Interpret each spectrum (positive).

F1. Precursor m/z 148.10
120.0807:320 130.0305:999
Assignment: Likely inorganic or metal-containing ion. This scan alone may not settle the call. (p = 0.78). RT = 5.2 min

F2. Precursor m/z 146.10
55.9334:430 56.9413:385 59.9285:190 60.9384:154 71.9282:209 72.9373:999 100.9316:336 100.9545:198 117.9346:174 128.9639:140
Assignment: Likely inorganic or metal-containing ion. (p = 0.80). RT = 5.2 min

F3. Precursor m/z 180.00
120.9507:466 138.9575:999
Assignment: Likely inorganic or metal-containing ion. This scan alone may not settle the call. (p = 0.78). RT = 5.0 min

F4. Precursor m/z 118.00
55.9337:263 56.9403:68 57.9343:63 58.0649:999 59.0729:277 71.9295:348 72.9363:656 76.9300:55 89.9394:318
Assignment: Likely inorganic or metal-containing ion. (p = 0.80). RT = 5.2 min

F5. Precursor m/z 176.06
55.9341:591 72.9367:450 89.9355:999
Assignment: Likely inorganic or metal-containing ion. This scan alone may not settle the call. (p = 0.78). RT = 5.2 min

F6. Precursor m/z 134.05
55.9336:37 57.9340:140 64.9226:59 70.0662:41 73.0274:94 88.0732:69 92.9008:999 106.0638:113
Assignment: Likely inorganic or metal-containing ion. (p = 0.80). RT = 5.0 min

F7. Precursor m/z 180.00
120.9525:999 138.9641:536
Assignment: Likely inorganic or metal-containing ion. This scan alone may not settle the call. (p = 0.78). RT = 5.1 min

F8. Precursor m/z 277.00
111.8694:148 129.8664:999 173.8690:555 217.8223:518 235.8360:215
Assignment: Likely inorganic or metal-containing ion. This scan alone may not settle the call. (p = 0.78). RT = 5.3 min

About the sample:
Mass spectrometer: ABI Sciex 5600 TripleTOF
Preparation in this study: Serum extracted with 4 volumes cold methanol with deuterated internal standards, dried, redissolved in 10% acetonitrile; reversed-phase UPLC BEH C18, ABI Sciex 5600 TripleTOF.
Run details: run type: standard; chromatography: Reversed phase; ACQUITY UPLC BEH C18 (100 x 2.1mm,1.7um); material: Blood (serum)
Study: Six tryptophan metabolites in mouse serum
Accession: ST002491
